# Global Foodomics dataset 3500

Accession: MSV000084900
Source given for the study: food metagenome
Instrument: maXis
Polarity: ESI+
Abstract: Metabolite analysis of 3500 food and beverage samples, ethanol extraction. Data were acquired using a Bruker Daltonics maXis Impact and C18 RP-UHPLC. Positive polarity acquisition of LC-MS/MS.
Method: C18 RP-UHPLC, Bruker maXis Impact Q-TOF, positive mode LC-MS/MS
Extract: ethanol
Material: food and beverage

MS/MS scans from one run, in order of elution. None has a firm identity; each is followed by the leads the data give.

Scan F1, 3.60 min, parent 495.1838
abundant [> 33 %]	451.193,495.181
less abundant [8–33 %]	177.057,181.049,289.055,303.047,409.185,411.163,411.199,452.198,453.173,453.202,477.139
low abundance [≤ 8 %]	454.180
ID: Best ion formula, uncertain: C22H32NaO11+. Confidence 0.85.
Annotated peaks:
  181.049 C9H9O4+
  289.055 C11H13O9+
  303.047 C13H12NaO7+
  409.185 C21H29O8+
  411.163 C18H28NaO9+
  411.199 C19H32NaO8+
  451.193 C21H32NaO9+
  453.173 C20H30NaO10+
  454.180 C20H31NaO10+•
  495.181 precursor

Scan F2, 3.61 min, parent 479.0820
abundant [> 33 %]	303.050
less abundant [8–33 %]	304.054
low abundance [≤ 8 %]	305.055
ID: [M+H]+ of C21H18O13; a weak lead is Quercetin-3-O-glucuronide, O=C(O)C1OC(Oc2c(-c3ccc(O)c(O)c3)oc3cc(O)cc(O)c3c2=O)C(O)C(O)C1O or something close to it. Likely class: Flavonoids. Confidence 0.57.
Chance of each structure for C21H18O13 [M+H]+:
  Quercetin-3-O-glucuronide, O=C(O)C1OC(Oc2c(-c3ccc(O)c(O)c3)oc3cc(O)cc(O)c3c2=O)C(O)C(O)C1O, p=0.10
  Quercetin 7-glucuronide, O=C(O)C1OC(Oc2cc(O)c3c(=O)c(O)c(-c4ccc(O)c(O)c4)oc3c2)C(O)C(O)C1O, p=0.04
  none of these, p=0.86
Annotated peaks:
  303.050 C15H11O7+

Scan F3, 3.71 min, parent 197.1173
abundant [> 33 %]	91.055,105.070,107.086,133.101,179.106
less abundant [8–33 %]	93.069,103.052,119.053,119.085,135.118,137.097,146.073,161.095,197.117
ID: [M+H]+ of C11H16O3, probably Loliolide, CC1(C)CC(O)CC2(C)OC(=O)C=C12. Confidence 0.86.
Chance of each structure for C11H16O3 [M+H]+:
  Loliolide, CC1(C)CC(O)CC2(C)OC(=O)C=C12, p=0.86
  none of these, p=0.14
Annotated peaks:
  91.055 C7H7+
  93.069 C7H9+
  105.070 C8H9+
  107.086 C8H11+
  119.085 C9H11+
  133.101 C10H13+
  137.097 C9H13O+
  146.073 C10H10O+•
  161.095 C11H13O+
  179.106 C11H15O2+
  197.117 precursor

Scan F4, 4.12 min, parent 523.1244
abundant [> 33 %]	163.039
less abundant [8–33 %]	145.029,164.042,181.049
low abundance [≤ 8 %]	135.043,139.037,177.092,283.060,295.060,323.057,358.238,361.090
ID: Likely formula C27H22O11 ([M+H]+, ion C27H23O11+). Confidence 0.78.
Annotated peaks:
  135.043 C8H7O2+
  145.029 C9H5O2+
  163.039 C9H7O3+
  181.049 C9H9O4+
  295.060 C17H11O5+

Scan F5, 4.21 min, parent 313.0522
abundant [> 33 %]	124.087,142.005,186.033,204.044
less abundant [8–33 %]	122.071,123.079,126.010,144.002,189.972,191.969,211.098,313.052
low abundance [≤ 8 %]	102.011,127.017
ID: Tentatively Cc1cc(C)nc(NS(=O)(=O)c2ccc(N)c(Cl)c2)n1 (C12H13ClN4O2S, [M+H]+). Likely class: Benzene and substituted derivatives. Confidence 0.65.
Chance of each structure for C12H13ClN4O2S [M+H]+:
  Cc1cc(C)nc(NS(=O)(=O)c2ccc(N)c(Cl)c2)n1, p=0.65
  Cc1cc(C)nc(NS(=O)(=O)c2ccc(N)cc2Cl)n1, p=0.05
  none of these, p=0.30
Annotated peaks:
  102.011 C4H5ClN+
  122.071 C6H8N3+
  123.079 C6H9N3+•
  124.087 C6H10N3+
  126.010 C6H5ClN+
  142.005 C6H5ClNO+
  186.033 C6H8N3O2S+
  189.972 C6H5ClNO2S+
  211.098 C12H11N4+
  313.052 precursor

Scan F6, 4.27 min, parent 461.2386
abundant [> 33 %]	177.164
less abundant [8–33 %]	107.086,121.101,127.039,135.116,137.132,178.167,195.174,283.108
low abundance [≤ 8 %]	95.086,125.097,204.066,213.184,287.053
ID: Likely formula C22H36O10 ([M+H]+, ion C22H37O10+). Confidence 0.79.
Annotated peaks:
  95.086 C7H11+
  107.086 C8H11+
  121.101 C9H13+
  125.097 C8H13O+
  127.039 C6H7O3+
  135.116 C10H15+
  137.132 C10H17+
  177.164 C13H21+
  195.174 C13H23O+
  213.184 C13H25O2+

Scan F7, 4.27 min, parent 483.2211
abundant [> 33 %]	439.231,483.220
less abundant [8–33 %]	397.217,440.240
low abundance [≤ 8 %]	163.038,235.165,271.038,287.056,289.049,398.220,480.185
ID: The ion is C22H36NaO10+. A better scan would help confirm this.

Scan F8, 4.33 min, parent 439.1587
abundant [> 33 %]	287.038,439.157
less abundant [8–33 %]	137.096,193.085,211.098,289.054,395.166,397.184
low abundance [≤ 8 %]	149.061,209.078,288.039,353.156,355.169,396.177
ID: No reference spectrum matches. No confident formula. Small ions: 137.096 C9H13O+.

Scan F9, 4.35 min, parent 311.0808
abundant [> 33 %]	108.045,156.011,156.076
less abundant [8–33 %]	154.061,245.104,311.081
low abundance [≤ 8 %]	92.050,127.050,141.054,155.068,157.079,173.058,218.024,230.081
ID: [M+H]+ of C12H14N4O4S, probably Sulfadimethoxine, COc1cc(NS(=O)(=O)c2ccc(N)cc2)nc(OC)n1. Likely class: Benzene and substituted derivatives. Confidence 0.79.
Chance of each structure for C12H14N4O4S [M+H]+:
  Sulfadimethoxine, COc1cc(NS(=O)(=O)c2ccc(N)cc2)nc(OC)n1, p=0.79
  sulphamoprine, COc1cc(OC)nc(NS(=O)(=O)c2ccc(N)cc2)n1, p=0.09
  Sulfadoxine, COc1ncnc(NS(=O)(=O)c2ccc(N)cc2)c1OC, p=0.05
  none of these, p=0.07
Annotated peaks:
  92.050 C6H6N+ (piece *c1ccc(N)cc1)
  108.045 C6H6NO+
  141.054 C7H9O3+
  154.061 C6H8N3O2+ (piece *Nc1cc(OC)nc(OC)n1)
  156.011 C6H6NO2S+ (piece *S(=O)(=O)c1ccc(N)cc1)
  156.076 C6H10N3O2+ (piece *Nc1cc(OC)nc(OC)n1)
  218.024 C6H8N3O4S+ (piece *S(=O)(=O)Nc1cc(OC)nc(OC)n1)
  245.104 C12H13N4O2+
  311.081 precursor

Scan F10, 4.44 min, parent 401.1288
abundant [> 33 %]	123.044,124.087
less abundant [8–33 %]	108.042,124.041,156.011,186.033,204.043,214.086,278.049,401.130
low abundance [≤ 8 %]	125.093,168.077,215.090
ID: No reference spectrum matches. No confident formula. Small ions: 124.087 C6H10N3+, 123.044 C7H7O2+.

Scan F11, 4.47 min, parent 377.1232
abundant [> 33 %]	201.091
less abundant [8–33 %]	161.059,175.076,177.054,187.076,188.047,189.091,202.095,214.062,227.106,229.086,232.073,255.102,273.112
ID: Likely formula C19H20O8 ([M+H]+, ion C19H21O8+). Confidence 0.78.
Annotated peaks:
  161.059 C10H9O2+
  175.076 C11H11O2+
  177.054 C10H9O3+
  187.076 C12H11O2+
  189.091 C12H13O2+
  201.091 C13H13O2+
  214.062 C13H10O3+•
  227.106 C15H15O2+
  229.086 C14H13O3+
  232.073 C13H12O4+•
  255.102 C16H15O3+
  273.112 C16H17O4+

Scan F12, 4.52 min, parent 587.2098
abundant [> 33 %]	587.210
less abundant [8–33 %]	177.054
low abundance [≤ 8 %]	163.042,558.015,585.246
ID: Best ion formula, uncertain: C28H36NaO12+.

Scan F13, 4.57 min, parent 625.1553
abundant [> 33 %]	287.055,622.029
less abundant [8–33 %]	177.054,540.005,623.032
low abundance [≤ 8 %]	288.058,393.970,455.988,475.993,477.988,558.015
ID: The ion is C31H29O14+. A better scan would help confirm this. Much of the strong signal is not assigned to this ion.

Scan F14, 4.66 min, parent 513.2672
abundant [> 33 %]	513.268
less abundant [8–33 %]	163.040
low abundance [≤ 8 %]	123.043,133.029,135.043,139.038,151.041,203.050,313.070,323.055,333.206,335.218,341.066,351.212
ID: Best ion formula, uncertain: C24H42NaO10+. A better scan would help confirm this.

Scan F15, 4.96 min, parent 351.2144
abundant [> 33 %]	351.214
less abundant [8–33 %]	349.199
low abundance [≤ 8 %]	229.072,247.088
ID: Best ion formula, uncertain: C18H32NaO5+.

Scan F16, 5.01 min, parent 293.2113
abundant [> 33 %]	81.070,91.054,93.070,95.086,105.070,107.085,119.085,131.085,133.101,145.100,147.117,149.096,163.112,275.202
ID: Likely formula C18H28O3 ([M+H]+, ion C18H29O3+). Confidence 0.77.
Annotated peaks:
  81.070 C6H9+
  91.054 C7H7+
  93.070 C7H9+
  95.086 C7H11+
  105.070 C8H9+
  107.085 C8H11+
  119.085 C9H11+
  131.085 C10H11+
  133.101 C10H13+
  145.100 C11H13+
  147.117 C11H15+
  149.096 C10H13O+
  163.112 C11H15O+

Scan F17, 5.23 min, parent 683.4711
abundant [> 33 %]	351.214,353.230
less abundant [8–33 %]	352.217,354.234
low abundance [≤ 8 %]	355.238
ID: Best ion formula, uncertain: C36H68NaO10+. Confidence 0.52.
Annotated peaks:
  351.214 C18H32NaO5+
  353.230 C18H34NaO5+

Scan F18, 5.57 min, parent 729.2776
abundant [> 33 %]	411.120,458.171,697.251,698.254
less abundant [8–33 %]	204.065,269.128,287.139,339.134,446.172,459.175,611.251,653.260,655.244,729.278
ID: [M+H]+ of C38H40N4O11, probably Sao-PxB, C=CC1=C(C)C(=Cc2[nH]c(C3c4[nH]c(Cc5[nH]c(C=O)c(C)c5CCOC(=O)CC(=O)O)c(C)c4C(=O)C3C(=O)OC)c(CCC(=O)O)c2C)NC1=O. Likely class: Tetrapyrroles and derivatives. Confidence 0.75.
Chance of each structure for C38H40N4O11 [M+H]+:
  Sao-PxB, C=CC1=C(C)C(=Cc2[nH]c(C3c4[nH]c(Cc5[nH]c(C=O)c(C)c5CCOC(=O)CC(=O)O)c(C)c4C(=O)C3C(=O)OC)c(CCC(=O)O)c2C)NC1=O, p=0.75
  none of these, p=0.25
Annotated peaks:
  204.065 C11H10NO3+
  269.128 C16H17N2O2+
  287.139 C16H19N2O3+ (piece *c1[nH]c(C=C2NC(=O)C(C=C)=C2C)c(C)c1CCC(=O)O)
  339.134 C19H19N2O4+
  411.120 C24H17N3O4+•
  458.171 C26H24N3O5+
  611.251 C34H35N4O7+
  653.260 C36H37N4O8+
  697.251 C37H37N4O10+
  729.278 precursor

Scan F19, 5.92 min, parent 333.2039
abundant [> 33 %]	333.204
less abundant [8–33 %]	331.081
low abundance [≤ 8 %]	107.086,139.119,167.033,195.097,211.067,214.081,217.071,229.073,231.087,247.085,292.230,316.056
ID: Best ion formula, uncertain: C18H30NaO4+. A better scan would help confirm this.

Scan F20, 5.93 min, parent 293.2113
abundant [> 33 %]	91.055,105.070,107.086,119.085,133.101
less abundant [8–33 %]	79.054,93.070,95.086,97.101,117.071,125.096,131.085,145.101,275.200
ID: Likely formula C18H28O3 ([M+H]+, ion C18H29O3+). Confidence 0.75.
Annotated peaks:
  79.054 C6H7+
  91.055 C7H7+
  93.070 C7H9+
  95.086 C7H11+
  97.101 C7H13+
  105.070 C8H9+
  107.086 C8H11+
  119.085 C9H11+
  125.096 C8H13O+
  131.085 C10H11+
  133.101 C10H13+
  145.101 C11H13+
  275.200 C18H27O2+

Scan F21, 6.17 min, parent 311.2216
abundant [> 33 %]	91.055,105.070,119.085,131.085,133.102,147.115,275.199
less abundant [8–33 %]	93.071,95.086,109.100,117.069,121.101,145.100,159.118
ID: Likely formula C18H30O4 ([M+H]+, ion C18H31O4+). Confidence 0.72.
Annotated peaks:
  91.055 C7H7+
  93.071 C7H9+
  95.086 C7H11+
  105.070 C8H9+
  109.100 C8H13+
  119.085 C9H11+
  121.101 C9H13+
  131.085 C10H11+
  133.102 C10H13+
  275.199 C18H27O2+

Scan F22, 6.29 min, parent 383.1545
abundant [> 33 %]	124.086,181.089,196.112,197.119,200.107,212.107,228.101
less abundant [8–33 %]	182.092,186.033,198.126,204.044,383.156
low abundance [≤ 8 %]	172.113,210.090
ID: Best ion formula, uncertain: C20H23N4O2S+. Likely class: Benzene and substituted derivatives. Confidence 0.78.
Annotated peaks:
  124.086 C6H10N3+
  172.113 C12H14N+
  181.089 C13H11N+•
  197.119 C14H15N+•
  200.107 C13H14NO+
  212.107 C14H14NO+
  228.101 C14H14NO2+
  383.156 precursor

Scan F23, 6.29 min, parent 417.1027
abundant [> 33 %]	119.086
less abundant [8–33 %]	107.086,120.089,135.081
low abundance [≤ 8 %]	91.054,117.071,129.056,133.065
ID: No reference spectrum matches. No confident formula. Small ions: 119.086 C9H11+, 107.086 C8H11+.

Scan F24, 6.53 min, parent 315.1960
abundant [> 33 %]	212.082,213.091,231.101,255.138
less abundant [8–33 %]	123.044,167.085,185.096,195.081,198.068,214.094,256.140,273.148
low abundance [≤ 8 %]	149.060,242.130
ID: Likely formula C20H26O3 ([M+H]+, ion C20H27O3+). Confidence 0.74.
Chance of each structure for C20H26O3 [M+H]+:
  Cc1cc(O)c(C(C)C)cc1-c1cc(C(C)C)c(O)c(O)c1C, p=0.36
  Cc1cc(O)c(C(C)C)cc1-c1cc(C(C)C)c(O)cc1CO (in silico), p=0.04
  none of these, p=0.60
Annotated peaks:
  123.044 C7H7O2+
  149.060 C9H9O2+
  167.085 C13H11+
  185.096 C13H13O+
  198.068 C13H10O2+•
  212.082 C14H12O2+•
  213.091 C14H13O2+
  231.101 C14H15O3+
  255.138 C17H19O2+
  273.148 C17H21O3+

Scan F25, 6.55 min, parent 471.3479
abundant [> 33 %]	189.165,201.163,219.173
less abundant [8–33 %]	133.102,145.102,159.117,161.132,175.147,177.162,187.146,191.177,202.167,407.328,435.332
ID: Best ion formula, uncertain: C30H47O4+. A better scan would help confirm this.

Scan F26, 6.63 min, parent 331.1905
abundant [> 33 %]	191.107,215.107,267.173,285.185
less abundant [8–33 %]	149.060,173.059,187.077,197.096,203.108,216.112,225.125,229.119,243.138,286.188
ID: [M+H]+ of C20H26O4; a weak lead is Carnosol, CC(C)c1cc2c(c(O)c1O)C13CCCC(C)(C)C1CC2OC3=O or something close to it. Likely class: Prenol lipids. A better scan would help confirm this. Confidence 0.55.
Chance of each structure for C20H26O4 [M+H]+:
  Carnosol, CC(C)c1cc2c(c(O)c1O)C13CCCC(C)(C)C1CC2OC3=O, p=0.47
  CC(C)c1cc(O)c2c(c1O)C1CC3C(C)(C)CCCC23C(=O)O1, p=0.05
  CC(C)c1cc2c(c(O)c1O)C1C3CCC(C)(C)C1CC2OC3=O, p=0.04
  CC(C)c1cc2c(c(O)c1O)C1(C(=O)O)CCCC3(C)CC31CC2, p=0.03
  none of these, p=0.41
Annotated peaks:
  149.060 C9H9O2+
  173.059 C11H9O2+
  191.107 C12H15O2+
  197.096 C14H13O+
  215.107 C14H15O2+
  243.138 C16H19O2+
  285.185 C19H25O2+

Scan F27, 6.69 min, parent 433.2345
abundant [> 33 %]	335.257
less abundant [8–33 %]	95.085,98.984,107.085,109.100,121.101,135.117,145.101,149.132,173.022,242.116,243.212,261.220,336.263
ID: Likely formula C21H37O7P ([M+H]+, ion C21H38O7P+). Likely class: Glycerophospholipids. Confidence 0.86.
Annotated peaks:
  95.085 C7H11+
  98.984 H4O4P+
  107.085 C8H11+
  109.100 C8H13+
  121.101 C9H13+
  135.117 C10H15+
  145.101 C11H13+
  149.132 C11H17+
  335.257 C21H35O3+

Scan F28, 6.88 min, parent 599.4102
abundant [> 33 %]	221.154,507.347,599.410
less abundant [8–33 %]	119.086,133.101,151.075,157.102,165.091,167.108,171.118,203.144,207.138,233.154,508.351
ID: Best ion formula, uncertain: C40H55O4+. Confidence 0.79.
Annotated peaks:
  119.086 C9H11+
  133.101 C10H13+
  151.075 C9H11O2+
  157.102 C12H13+
  165.091 C10H13O2+
  171.118 C13H15+
  203.144 C14H19O+
  207.138 C13H19O2+
  221.154 C14H21O2+
  233.154 C15H21O2+
  507.347 C33H47O4+
  599.410 precursor

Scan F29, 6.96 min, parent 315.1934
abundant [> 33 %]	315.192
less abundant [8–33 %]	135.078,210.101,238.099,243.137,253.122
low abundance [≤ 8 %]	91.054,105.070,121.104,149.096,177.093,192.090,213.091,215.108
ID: The ion is C18H28NaO3+. This ion alone may not settle the call.
